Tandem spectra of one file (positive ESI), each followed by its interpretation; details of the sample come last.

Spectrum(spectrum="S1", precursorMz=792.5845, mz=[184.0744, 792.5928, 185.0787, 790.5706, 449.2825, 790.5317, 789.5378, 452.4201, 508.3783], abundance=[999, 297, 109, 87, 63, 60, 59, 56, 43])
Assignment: Tentative composition C46H83NO7P+. Likely class: Glycerophospholipids. (p = 0.67). RT 677 s.
Peak formulas, by exact mass: m/z 184.0744 C5H15NO4P+; m/z 449.2825 C26H42O4P+; m/z 508.3783 C26H55NO6P+; m/z 792.5928 C46H83NO7P+ precursor

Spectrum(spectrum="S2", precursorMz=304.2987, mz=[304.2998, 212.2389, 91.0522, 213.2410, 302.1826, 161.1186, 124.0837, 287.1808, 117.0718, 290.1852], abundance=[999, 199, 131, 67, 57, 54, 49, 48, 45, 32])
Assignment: Composition C21H38N+; not identified further. This scan alone may not settle the call. RT 683 s.

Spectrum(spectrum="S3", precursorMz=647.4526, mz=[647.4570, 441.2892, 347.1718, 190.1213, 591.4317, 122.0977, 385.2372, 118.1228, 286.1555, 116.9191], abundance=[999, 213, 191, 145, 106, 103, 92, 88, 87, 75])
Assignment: Fragments with one fitting formula: 122.0977 C8H12N+, 118.1228 C6H16NO+. RT 692 s.

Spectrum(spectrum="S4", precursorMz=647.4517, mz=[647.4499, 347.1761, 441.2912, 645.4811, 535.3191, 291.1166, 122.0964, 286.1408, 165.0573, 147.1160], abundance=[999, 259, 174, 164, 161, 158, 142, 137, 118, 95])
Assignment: Fragments with one fitting formula: 122.0964 C8H12N+. RT 693 s.

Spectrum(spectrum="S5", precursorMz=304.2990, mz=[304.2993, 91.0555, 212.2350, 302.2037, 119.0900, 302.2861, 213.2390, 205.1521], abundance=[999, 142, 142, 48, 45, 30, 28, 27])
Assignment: Composition C21H38N+; not identified further. RT 716 s.

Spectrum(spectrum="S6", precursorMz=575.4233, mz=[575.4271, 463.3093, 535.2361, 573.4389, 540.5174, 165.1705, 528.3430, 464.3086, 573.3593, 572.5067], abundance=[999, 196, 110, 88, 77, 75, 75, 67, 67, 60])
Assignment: Tentative composition C33H60NaO6+. This scan alone may not settle the call. RT 720 s.

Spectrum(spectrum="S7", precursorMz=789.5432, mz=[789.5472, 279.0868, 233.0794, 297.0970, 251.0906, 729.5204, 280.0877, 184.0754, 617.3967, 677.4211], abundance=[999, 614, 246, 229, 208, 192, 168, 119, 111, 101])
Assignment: Tentative composition C44H79NaO8P+. Another ion of the same compound would help confirm this. RT 751 s.

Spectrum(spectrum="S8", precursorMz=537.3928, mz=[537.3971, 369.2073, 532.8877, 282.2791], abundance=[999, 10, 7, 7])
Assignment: Tentative composition C35H53O4+. RT 762 s.

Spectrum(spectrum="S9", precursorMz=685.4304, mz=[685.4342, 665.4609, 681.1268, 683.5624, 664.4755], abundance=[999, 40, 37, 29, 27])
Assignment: Tentative composition C42H63NaO4P+. Another ion of the same compound would help confirm this. RT 766 s.

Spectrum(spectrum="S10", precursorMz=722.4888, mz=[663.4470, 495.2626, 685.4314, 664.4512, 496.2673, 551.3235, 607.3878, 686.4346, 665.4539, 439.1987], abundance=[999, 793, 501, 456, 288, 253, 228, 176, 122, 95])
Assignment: Tentative composition C44H69NO5P+. RT 767 s.

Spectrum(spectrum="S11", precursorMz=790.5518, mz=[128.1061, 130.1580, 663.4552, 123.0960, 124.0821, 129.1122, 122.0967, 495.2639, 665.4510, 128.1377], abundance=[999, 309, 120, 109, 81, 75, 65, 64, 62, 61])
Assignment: Fragments with one fitting formula: 130.1580 C8H20N+, 122.0967 C8H12N+. RT 767 s.

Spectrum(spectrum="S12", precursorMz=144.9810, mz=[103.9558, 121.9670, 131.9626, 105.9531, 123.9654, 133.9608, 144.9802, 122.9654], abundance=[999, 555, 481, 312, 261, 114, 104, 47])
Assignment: Reads as inorganic or metal-containing ion. (p = 0.80). RT 795 s.

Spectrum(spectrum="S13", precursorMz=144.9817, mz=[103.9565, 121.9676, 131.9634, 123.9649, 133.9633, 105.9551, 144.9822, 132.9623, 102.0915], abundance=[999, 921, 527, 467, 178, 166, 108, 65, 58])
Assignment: Reads as inorganic or metal-containing ion. (p = 0.80). RT 802 s.

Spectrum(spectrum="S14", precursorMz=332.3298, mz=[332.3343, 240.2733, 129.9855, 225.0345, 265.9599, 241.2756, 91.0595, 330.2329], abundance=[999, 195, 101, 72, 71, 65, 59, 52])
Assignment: Tentative composition C23H42N+. RT 848 s.

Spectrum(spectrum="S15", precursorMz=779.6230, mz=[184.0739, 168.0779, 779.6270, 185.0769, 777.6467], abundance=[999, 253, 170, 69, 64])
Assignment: Tentative composition C42H88N2O8P+. (p = 0.67). RT 855 s.
Peak formulas, by exact mass: m/z 168.0779 C5H15NO3P+; m/z 184.0739 C5H15NO4P+; m/z 779.6270 C42H88N2O8P+ precursor

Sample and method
Organism: Tunicata
MS platform: Bruker Maxis qTOF
Preparation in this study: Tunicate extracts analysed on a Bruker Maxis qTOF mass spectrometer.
Sample metadata: setting: South Africa marine collection; material: tunicate extract; method: Bruker Maxis qTOF
Project: South African Tunicate Collection
Tags: Tunicates
Accession: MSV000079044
